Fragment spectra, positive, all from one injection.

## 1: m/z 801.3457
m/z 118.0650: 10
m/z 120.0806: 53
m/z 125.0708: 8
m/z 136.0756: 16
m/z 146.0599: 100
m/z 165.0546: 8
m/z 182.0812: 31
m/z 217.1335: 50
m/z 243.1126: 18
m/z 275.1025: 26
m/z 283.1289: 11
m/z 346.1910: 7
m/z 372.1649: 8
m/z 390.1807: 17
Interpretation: Small ions: 136.0756 C8H10NO+, 125.0708 C6H9N2O+, 120.0806 C8H10N+, 118.0650 C8H8N+. No formula scored well. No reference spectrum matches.

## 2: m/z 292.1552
m/z 47.9778: 3
m/z 69.0698: 6 "C5H9+"
m/z 85.0549: 2
m/z 86.0962: 18 "C5H12N+ from *N1CCCCC1"
m/z 91.0541: 4 "C7H7+ benzyl/tropylium"
m/z 112.0751: 7 "C6H10NO+ from *C(=O)N1CCCCC1"
m/z 119.0490: 21 "C8H7O+"
m/z 147.0440: 32 "C9H7O2+ coumaroyl acylium"
m/z 175.0390: 100 "C10H7O3+"
m/z 207.0654: 78 "C11H11O4+ from *C(=O)C=Cc1cc(OC)c(O)c(OC)c1"
Interpretation: [M+H]+ of C16H21NO4, probably COc1cc(C=CC(=O)N2CCCCC2)cc(OC)c1O. Estimated probability 0.77.
Chance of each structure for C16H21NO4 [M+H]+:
COc1cc(C=CC(=O)N2CCCCC2)cc(OC)c1O: 77%
none of these: 23%

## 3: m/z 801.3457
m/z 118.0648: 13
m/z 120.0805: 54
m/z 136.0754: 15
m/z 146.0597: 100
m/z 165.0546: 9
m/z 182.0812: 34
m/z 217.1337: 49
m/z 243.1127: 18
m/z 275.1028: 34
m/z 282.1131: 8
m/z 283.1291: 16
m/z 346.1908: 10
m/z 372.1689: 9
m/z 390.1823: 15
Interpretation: Small ions: 136.0754 C8H10NO+, 120.0805 C8H10N+, 118.0648 C8H8N+. No formula scored well. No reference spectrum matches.

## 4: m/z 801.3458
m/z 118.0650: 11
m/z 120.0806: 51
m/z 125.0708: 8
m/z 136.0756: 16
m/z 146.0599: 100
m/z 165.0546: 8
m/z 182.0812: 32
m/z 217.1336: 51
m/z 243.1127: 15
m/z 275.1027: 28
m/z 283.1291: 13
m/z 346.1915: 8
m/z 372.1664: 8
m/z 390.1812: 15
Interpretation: Small ions: 136.0756 C8H10NO+, 125.0708 C6H9N2O+, 120.0806 C8H10N+, 118.0650 C8H8N+. No formula scored well. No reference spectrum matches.

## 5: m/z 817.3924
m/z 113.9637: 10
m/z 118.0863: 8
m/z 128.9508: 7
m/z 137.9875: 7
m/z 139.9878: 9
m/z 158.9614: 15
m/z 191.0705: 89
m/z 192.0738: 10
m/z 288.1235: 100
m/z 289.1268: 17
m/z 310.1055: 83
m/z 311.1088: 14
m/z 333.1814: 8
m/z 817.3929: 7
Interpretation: Small ions: 118.0863 C5H12NO2+. No formula scored well. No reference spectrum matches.

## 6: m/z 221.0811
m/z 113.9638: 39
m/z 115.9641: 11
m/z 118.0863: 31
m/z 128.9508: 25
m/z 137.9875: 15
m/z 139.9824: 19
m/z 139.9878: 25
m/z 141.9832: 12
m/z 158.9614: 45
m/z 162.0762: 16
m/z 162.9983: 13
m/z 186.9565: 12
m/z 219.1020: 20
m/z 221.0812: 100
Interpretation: The ion is C12H13O4+. This scan alone may not settle the call. Much of the strong signal is not assigned to this ion.

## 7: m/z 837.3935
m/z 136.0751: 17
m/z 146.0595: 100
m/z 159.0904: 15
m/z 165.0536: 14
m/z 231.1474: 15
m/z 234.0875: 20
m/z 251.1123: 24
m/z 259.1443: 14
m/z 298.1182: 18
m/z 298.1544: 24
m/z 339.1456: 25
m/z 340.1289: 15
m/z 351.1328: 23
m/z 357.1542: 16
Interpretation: Small ions: 136.0751 C8H10NO+. No formula scored well. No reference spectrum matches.

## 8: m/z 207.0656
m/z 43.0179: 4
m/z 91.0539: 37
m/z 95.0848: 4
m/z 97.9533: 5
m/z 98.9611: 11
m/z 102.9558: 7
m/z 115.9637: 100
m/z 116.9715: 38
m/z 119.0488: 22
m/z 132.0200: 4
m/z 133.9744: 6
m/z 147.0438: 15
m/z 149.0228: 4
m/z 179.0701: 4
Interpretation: The ion is C11H11O4+. Much of the strong signal is not assigned to this ion.

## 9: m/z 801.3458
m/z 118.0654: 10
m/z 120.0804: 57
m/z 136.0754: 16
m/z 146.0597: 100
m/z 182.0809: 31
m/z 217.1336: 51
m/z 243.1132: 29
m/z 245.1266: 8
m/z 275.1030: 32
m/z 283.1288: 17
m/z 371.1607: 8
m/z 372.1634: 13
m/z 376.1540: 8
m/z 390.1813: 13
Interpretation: Small ions: 136.0754 C8H10NO+, 120.0804 C8H10N+, 118.0654 C8H8N+. No formula scored well. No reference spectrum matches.

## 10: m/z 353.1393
m/z 62.8882: 20
m/z 135.0439: 100 "C8H7O2+"
m/z 151.0750: 96 "C9H11O2+"
m/z 155.8563: 21
m/z 157.0645: 20 "C11H9O+"
m/z 185.0599: 42 "C12H9O2+"
m/z 187.0758: 24 "C12H11O2+"
m/z 282.0904: 51
m/z 292.1090: 26 "C19H16O3+•"
m/z 304.1107: 43
m/z 305.1190: 28
m/z 308.1034: 30 "C19H16O4+•"
m/z 335.1256: 23
Interpretation: Ion C21H21O5+, likely [M+H]+ of C21H20O5; structure open. Estimated probability 0.80.

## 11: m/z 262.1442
m/z 46.0282: 5 "CH4NO+"
m/z 69.0697: 7 "C5H9+"
m/z 86.0961: 12 "C5H12N+"
m/z 112.0757: 5 "C6H10NO+"
m/z 117.0329: 6 "C8H5O+"
m/z 124.8486: 4
m/z 143.1186: 4
m/z 145.0283: 62 "C9H5O2+"
m/z 177.0548: 100 "C10H9O3+ loss of C5H11N"
Interpretation: Tentatively COc1cc(C=CC(=O)N2CCCCC2)ccc1O (C15H19NO3, [M+H]+). Estimated probability 0.61.
Chance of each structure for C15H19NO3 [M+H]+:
COc1cc(C=CC(=O)N2CCCCC2)ccc1O: 61%
none of these: 39%

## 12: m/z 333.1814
m/z 163.0752: 6 "C10H11O2+"
m/z 191.0702: 100 "C11H11O3+"
Interpretation: Ion C18H25N2O4+, likely [M+H]+ of C18H24N2O4; structure open. Estimated probability 0.72.

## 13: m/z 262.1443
m/z 69.0696: 11 "C5H9+"
m/z 84.0806: 3
m/z 86.0962: 14 "C5H12N+"
m/z 112.0755: 10 "C6H10NO+"
m/z 117.0333: 7 "C8H5O+"
m/z 145.0284: 64 "C9H5O2+"
m/z 149.0597: 3
m/z 177.0549: 100 "C10H9O3+ loss of C5H11N"
m/z 262.1442: 5 "precursor"
Interpretation: Tentatively COc1cc(C=CC(=O)N2CCCCC2)ccc1O (C15H19NO3, [M+H]+). Estimated probability 0.69.
Chance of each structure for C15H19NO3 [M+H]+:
COc1cc(C=CC(=O)N2CCCCC2)ccc1O: 69%
none of these: 31%

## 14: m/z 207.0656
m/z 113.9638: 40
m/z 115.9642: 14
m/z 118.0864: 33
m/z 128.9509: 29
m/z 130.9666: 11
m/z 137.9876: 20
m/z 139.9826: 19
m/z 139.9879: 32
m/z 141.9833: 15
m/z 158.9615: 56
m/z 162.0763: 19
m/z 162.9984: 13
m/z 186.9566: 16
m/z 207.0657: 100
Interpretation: The ion is C11H11O4+. This scan alone may not settle the call. Much of the strong signal is not assigned to this ion.

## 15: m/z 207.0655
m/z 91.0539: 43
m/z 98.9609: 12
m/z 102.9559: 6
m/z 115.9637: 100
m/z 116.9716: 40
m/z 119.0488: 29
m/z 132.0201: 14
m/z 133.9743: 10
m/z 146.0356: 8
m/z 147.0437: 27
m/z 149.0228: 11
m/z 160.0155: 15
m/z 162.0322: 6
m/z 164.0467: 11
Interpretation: The ion is C11H11O4+. Much of the strong signal is not assigned to this ion.

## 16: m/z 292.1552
m/z 69.0699: 7 "C5H9+"
m/z 86.0965: 18 "C5H12N+ from *N1CCCCC1"
m/z 91.0543: 6 "C7H7+ benzyl/tropylium"
m/z 112.0757: 6 "C6H10NO+ from *C(=O)N1CCCCC1"
m/z 119.0492: 23 "C8H7O+"
m/z 147.0441: 32 "C9H7O2+ coumaroyl acylium"
m/z 157.0399: 3
m/z 175.0393: 100 "C10H7O3+"
m/z 192.0420: 2
m/z 207.0655: 82 "C11H11O4+ from *C(=O)C=Cc1cc(OC)c(O)c(OC)c1"
Interpretation: [M+H]+ of C16H21NO4, probably COc1cc(C=CC(=O)N2CCCCC2)cc(OC)c1O. Estimated probability 0.77.
Chance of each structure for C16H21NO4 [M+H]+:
COc1cc(C=CC(=O)N2CCCCC2)cc(OC)c1O: 77%
none of these: 23%

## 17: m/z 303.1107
m/z 91.0540: 6 "C7H7+"
m/z 119.0489: 26 "C8H7O+"
m/z 130.0411: 5
m/z 147.0438: 35 "C9H7O2+"
m/z 157.0396: 2
m/z 175.0390: 100 "C10H7O3+"
m/z 176.0465: 4
m/z 178.0624: 13 "C10H10O3+•"
m/z 180.0782: 9
m/z 181.0492: 2
m/z 207.0653: 70 "C11H11O4+ loss of C2H8O4"
m/z 275.1151: 8
Interpretation: Tentative composition C13H19O8+. Estimated probability 0.59.

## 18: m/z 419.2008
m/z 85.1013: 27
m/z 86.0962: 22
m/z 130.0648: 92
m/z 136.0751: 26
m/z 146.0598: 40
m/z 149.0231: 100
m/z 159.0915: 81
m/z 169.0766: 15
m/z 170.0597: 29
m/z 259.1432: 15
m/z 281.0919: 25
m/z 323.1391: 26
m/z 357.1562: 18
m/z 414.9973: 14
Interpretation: Small ions: 159.0915 C10H11N2+, 136.0751 C8H10NO+, 130.0648 C9H8N+, 86.0962 C5H12N+, 85.1013 C6H13+. Ranked ion formulas (unconfirmed): C22H31N2O4S+ 0.28. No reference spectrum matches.

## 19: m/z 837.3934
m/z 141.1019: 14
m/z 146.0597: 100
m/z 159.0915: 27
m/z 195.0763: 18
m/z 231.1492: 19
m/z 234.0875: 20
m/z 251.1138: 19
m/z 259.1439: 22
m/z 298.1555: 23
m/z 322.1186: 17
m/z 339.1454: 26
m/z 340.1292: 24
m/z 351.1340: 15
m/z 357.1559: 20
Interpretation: Small ions: 159.0915 C10H11N2+, 141.1019 C7H13N2O+. No formula scored well. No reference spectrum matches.

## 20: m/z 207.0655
m/z 65.0383: 9 "C5H5+"
m/z 91.0539: 100 "C7H7+ benzyl/tropylium"
m/z 98.9610: 9
m/z 115.9638: 62
m/z 116.9715: 21
m/z 119.0488: 66 "C8H7O+ loss of C3H4O3"
m/z 132.0206: 10
m/z 133.9744: 5
m/z 147.0437: 41 "C9H7O2+ coumaroyl acylium"
m/z 149.0234: 7 "C8H5O3+ loss of C3H6O"
m/z 157.0399: 5
m/z 164.0469: 5
m/z 175.0392: 8 "C10H7O3+ loss of CH4O"
m/z 179.0695: 6 "C10H11O3+ loss of CO"
Interpretation: [M+H-H2O]+ of C11H12O5, probably Sinapic acid, COc1cc(C=CC(=O)O)cc(OC)c1O. Estimated probability 0.89.
Chance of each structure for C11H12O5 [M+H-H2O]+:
Sinapic acid, COc1cc(C=CC(=O)O)cc(OC)c1O: 89%
none of these: 11%

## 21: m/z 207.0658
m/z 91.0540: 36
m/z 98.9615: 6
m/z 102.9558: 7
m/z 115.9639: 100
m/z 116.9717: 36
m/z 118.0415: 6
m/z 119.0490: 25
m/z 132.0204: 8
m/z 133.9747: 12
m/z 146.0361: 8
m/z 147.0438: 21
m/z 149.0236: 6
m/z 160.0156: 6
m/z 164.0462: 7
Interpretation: The ion is C11H11O4+. Much of the strong signal is not assigned to this ion.

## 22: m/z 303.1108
m/z 91.0539: 6 "C7H7+"
m/z 119.0490: 27 "C8H7O+"
m/z 130.0409: 5
m/z 147.0439: 32 "C9H7O2+"
m/z 157.0388: 2
m/z 175.0390: 100 "C10H7O3+"
m/z 176.0467: 4
m/z 178.0626: 12 "C10H10O3+•"
m/z 179.0708: 3
m/z 180.0779: 10 "C10H12O3+•"
m/z 207.0654: 69 "C11H11O4+ loss of C2H8O4"
m/z 275.1155: 9
Interpretation: Tentative composition C13H19O8+. Estimated probability 0.59.

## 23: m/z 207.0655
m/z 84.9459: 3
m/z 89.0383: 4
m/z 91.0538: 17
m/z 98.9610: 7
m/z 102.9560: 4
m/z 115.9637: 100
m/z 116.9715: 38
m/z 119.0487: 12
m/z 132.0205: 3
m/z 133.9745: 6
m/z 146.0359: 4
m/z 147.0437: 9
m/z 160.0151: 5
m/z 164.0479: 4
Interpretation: The ion is C11H11O4+. Much of the strong signal is not assigned to this ion.

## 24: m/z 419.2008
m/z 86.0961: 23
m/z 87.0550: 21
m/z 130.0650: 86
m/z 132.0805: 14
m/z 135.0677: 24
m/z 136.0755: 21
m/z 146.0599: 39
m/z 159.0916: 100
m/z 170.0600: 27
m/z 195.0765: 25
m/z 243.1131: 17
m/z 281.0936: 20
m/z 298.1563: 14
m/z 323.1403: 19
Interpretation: Small ions: 159.0916 C10H11N2+, 136.0755 C8H10NO+, 132.0805 C9H10N+, 130.0650 C9H8N+, 87.0550 C3H7N2O+, 86.0961 C5H12N+. Ranked ion formulas (unconfirmed): C22H31N2O4S+ 0.32. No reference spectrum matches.

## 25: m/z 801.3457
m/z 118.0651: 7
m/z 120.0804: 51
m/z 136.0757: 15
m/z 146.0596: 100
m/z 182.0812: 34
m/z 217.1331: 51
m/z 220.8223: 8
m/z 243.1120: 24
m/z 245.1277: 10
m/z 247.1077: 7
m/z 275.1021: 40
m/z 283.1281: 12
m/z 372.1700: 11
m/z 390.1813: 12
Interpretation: Small ions: 136.0757 C8H10NO+, 120.0804 C8H10N+, 118.0651 C8H8N+. No formula scored well. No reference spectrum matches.

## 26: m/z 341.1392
m/z 137.0596: 100 "C8H9O2+"
m/z 187.0753: 51 "C12H11O2+"
m/z 189.0911: 16 "C12H13O2+"
m/z 211.0762: 19
m/z 231.0798: 21 "C17H11O+"
m/z 239.0705: 22 "C15H11O3+"
m/z 248.0833: 19 "C17H12O2+•"
m/z 256.0732: 18 "C15H12O4+•"
m/z 263.1069: 27 "C18H15O2+ loss of C2H6O3"
m/z 270.0885: 66 "C16H14O4+•"
m/z 271.0960: 25 "C16H15O4+ loss of C4H6O"
m/z 279.1015: 16 "C18H15O3+ loss of C2H6O2"
m/z 283.0970: 17
m/z 291.1020: 56
Interpretation: [M+H-H2O]+ of C20H22O6, probably pinoresinol, COc1cc(C2OCC3C(c4ccc(O)c(OC)c4)OCC23)ccc1O. Estimated probability 0.70.
Chance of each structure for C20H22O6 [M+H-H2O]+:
pinoresinol, COc1cc(C2OCC3C(c4ccc(O)c(OC)c4)OCC23)ccc1O: 70%
COc1cc(C2c3cc(O)c(OC)cc3CC3C(O)OCC23)ccc1O: 7%
COc1ccc(C2OCC3C(c4ccc(O)c(OC)c4)OCC23)cc1O: 5%
COc1cc(C2c3cc(O)c(OC)cc3C(O)C3COCC23)ccc1O: 4%
COc1ccc(C2OCC3C(c4ccc(OC)c(O)c4)OCC23)cc1O: 3%
none of these: 11%

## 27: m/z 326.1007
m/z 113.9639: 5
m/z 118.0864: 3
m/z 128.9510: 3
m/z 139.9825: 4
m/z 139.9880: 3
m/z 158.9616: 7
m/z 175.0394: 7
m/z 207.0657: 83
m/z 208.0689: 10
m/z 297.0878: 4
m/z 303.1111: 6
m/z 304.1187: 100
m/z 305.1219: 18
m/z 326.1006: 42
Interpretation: The ion is C16H17NNaO5+. Another ion of the same compound would help confirm this.

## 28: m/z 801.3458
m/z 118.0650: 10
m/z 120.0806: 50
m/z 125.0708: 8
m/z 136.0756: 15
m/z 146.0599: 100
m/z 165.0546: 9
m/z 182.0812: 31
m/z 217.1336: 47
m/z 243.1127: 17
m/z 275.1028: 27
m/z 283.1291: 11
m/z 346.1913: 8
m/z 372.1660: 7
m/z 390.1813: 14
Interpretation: Small ions: 136.0756 C8H10NO+, 125.0708 C6H9N2O+, 120.0806 C8H10N+, 118.0650 C8H8N+. No formula scored well. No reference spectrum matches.

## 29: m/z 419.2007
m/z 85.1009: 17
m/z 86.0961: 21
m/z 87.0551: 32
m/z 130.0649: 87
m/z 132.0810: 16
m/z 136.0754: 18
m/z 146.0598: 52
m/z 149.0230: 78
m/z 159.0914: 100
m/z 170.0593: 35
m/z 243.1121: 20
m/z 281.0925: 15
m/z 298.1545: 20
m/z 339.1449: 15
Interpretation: Ranked ion formulas (unconfirmed): C22H31N2O4S+ 0.72. The first would be C22H30N2O4S as [M+H]+. Under C22H31N2O4S+: main product ions: 243.1121 C14H15N2O2+, 170.0593 C11H8NO+, 159.0914 C10H11N2+, 149.0230 C8H5O3+, 146.0598 C9H8NO+, 136.0754 C8H10NO+, 132.0810 C9H10N+, 130.0649 C9H8N+, 87.0551 C3H7N2O+, 86.0961 C5H12N+, 85.1009 C6H13+. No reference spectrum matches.
